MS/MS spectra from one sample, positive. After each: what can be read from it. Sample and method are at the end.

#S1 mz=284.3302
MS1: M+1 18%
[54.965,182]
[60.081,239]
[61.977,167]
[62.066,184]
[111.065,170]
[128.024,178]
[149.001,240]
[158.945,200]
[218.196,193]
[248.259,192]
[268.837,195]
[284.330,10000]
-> Ion formula probably C19H42N+. RT = 11.6 min CE 35.

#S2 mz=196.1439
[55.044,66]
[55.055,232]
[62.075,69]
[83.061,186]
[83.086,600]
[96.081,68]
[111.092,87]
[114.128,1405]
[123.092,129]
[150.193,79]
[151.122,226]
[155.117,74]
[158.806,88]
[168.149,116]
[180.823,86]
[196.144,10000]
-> Ion formula probably C10H18N3O+. (p = 0.69) The spectrum may be mixed. RT = 5.0 min CE 35.
Peak assignments: 55.055 = C4H7+ (loss of C6H11N3O) | 83.061 = C4H7N2+ (loss of C6H11NO) | 83.086 = C6H11+ (loss of C4H7N3O) | 96.081 = C6H10N+ (loss of C4H8N2O) | 111.092 = C6H11N2+ (loss of C4H7NO) | 114.128 = C7H16N+ (loss of C3H2N2O) | 123.092 = C7H11N2+ (loss of C3H7NO) | 151.122 = C9H15N2+ (loss of CH3NO) | 155.117 = C8H15N2O+ (loss of C2H3N) | 168.149 = C9H18N3+ (loss of CO) | 196.144 = C10H18N3O+ (precursor)

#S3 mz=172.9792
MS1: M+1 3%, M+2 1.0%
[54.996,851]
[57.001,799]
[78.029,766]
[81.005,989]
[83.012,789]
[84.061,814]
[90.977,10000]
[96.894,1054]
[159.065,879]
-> Likely salt cluster ion: C3H4O4Na3+. A better scan would help confirm this. (p = 0.93). RT = 5.3 min CE 35.

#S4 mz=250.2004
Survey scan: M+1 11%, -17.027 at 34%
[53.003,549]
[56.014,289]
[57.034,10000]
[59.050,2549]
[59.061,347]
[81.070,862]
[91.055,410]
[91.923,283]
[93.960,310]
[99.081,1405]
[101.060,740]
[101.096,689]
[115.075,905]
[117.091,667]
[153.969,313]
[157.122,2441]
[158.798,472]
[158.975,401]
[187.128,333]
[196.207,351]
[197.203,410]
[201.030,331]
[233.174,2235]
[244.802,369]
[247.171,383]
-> Likely formula C12H24O4 ([M+NH4]+, ion C12H28NO4+). (p = 0.85). RT = 4.8 min CE 35.
Peak assignments: 53.003 = C3HO+ (loss of C9H27NO3) | 57.034 = C3H5O+ (loss of C9H23NO3) | 59.050 = C3H7O+ (loss of C9H21NO3) | 81.070 = C6H9+ (loss of C6H19NO4) | 91.055 = C7H7+ (loss of C5H21NO4) | 99.081 = C6H11O+ (loss of C6H17NO3) | 101.060 = C5H9O2+ (loss of C7H19NO2) | 101.096 = C6H13O+ (loss of C6H15NO3) | 115.075 = C6H11O2+ (loss of C6H17NO2) | 117.091 = C6H13O2+ (loss of C6H15NO2) | 157.122 = C9H17O2+ (loss of C3H11NO2) | 233.174 = C12H25O4+ (loss of NH3)

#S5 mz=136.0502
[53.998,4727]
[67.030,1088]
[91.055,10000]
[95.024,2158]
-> Likely formula C6H5N3O ([M+H]+, ion C6H6N3O+). The spectrum may be mixed. RT = 4.7 min CE 35.

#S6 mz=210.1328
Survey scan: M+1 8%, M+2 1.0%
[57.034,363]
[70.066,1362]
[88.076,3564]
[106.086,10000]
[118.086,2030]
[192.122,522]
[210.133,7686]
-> Likely bis-tris, OCCN(CCO)C(CO)(CO)CO (C8H19NO5, [M+H]+). Likely class: Organonitrogen compounds. (p = 0.87). RT = 4.1 min CE 35.
Peak assignments: 70.066 = C4H8N+ (loss of C4H12O5) | 88.076 = C4H10NO+ (loss of C4H10O4) | 106.086 = C4H12NO2+ (piece *N(CCO)CCO) | 118.086 = C5H12NO2+ (loss of C3H8O3) | 192.122 = C8H18NO4+ (loss of H2O) | 210.133 = C8H20NO5+ (precursor)
Chance of each structure for C8H19NO5 [M+H]+: bis-tris, OCCN(CCO)C(CO)(CO)CO (87%) | something else (13%)

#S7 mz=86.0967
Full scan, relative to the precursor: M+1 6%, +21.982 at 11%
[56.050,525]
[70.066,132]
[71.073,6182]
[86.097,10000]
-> Ion formula probably C5H12N+. (p = 0.84). RT = 12.8 min CE 35.
Peak assignments: 56.050 = C3H6N+ (loss of C2H6) | 86.097 = C5H12N+ (precursor)
Chance of each structure: n,n,n-trimethylethenaminium, C=C[N+](C)(C)C as [M]+ (17%) | diethyl(methanidylidene)azanium, [CH-]=[N+](CC)CC as [M+H]+ (7%) | N-ethenyl-N-methylethanamine, C=CN(C)CC as [M+H]+ (3%) | something else (73%)

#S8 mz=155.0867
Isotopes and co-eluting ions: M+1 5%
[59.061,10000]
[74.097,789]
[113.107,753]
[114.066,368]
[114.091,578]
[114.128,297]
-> Unknown. RT = 4.4 min CE 35.

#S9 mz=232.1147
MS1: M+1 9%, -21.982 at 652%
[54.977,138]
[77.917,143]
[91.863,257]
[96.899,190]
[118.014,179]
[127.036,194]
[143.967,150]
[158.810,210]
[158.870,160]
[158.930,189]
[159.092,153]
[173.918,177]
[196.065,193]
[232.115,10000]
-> The ion is C8H19NNaO5+. This ion alone may not settle the call. RT = 4.9 min CE 35.

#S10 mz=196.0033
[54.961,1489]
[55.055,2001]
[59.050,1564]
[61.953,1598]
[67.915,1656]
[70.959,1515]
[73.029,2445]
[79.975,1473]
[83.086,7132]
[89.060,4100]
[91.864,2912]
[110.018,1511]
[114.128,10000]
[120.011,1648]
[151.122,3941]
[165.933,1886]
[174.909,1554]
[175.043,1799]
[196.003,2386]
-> Unknown. The spectrum may be mixed. RT = 4.7 min CE 35.

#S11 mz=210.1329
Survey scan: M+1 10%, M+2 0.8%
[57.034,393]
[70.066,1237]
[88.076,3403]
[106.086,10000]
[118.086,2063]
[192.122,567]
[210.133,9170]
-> Likely bis-tris, OCCN(CCO)C(CO)(CO)CO (C8H19NO5, [M+H]+). Likely class: Organonitrogen compounds. (p = 0.87). RT = 4.7 min CE 35.
Peak assignments: 70.066 = C4H8N+ (loss of C4H12O5) | 88.076 = C4H10NO+ (loss of C4H10O4) | 106.086 = C4H12NO2+ (piece *N(CCO)CCO) | 118.086 = C5H12NO2+ (loss of C3H8O3) | 192.122 = C8H18NO4+ (loss of H2O) | 210.133 = C8H20NO5+ (precursor)
Chance of each structure for C8H19NO5 [M+H]+: bis-tris, OCCN(CCO)C(CO)(CO)CO (87%) | something else (13%)

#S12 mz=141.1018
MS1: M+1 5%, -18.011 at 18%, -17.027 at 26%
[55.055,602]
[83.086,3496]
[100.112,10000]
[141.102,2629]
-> Ion formula probably C7H13N2O+. Some main peaks are unassigned, so the spectrum may be mixed. RT = 4.4 min CE 35.

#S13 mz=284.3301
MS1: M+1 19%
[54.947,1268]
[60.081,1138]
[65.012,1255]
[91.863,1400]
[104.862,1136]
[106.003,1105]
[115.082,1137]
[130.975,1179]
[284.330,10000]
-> Ion formula probably C19H42N+. RT = 7.8 min CE 35.

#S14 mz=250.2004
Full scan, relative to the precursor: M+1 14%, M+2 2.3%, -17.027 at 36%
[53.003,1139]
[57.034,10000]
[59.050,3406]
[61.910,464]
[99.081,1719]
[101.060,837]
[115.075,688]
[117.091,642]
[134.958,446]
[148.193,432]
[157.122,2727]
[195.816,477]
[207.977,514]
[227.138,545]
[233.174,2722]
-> Likely formula C12H24O4 ([M+NH4]+, ion C12H28NO4+). (p = 0.86). RT = 4.4 min CE 35.
Peak assignments: 53.003 = C3HO+ (loss of C9H27NO3) | 57.034 = C3H5O+ (loss of C9H23NO3) | 59.050 = C3H7O+ (loss of C9H21NO3) | 99.081 = C6H11O+ (loss of C6H17NO3) | 101.060 = C5H9O2+ (loss of C7H19NO2) | 115.075 = C6H11O2+ (loss of C6H17NO2) | 117.091 = C6H13O2+ (loss of C6H15NO2) | 157.122 = C9H17O2+ (loss of C3H11NO2) | 233.174 = C12H25O4+ (loss of NH3)

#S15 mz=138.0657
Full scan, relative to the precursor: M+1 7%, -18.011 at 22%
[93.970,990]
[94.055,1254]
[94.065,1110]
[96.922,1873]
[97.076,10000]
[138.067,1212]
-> No annotation. RT = 4.9 min CE 35.

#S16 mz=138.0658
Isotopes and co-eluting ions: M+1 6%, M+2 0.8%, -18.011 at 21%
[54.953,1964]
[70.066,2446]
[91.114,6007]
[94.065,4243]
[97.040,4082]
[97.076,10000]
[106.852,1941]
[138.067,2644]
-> Not annotated. RT = 4.6 min CE 35.

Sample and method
MS platform: Thermo Q Exactive Orbitrap
Method: HILIC, positive ion mode
Run type: blank
Study: Metabolomic analysis of Axon Regeneration in Xenopus laevis Tectum
Accession: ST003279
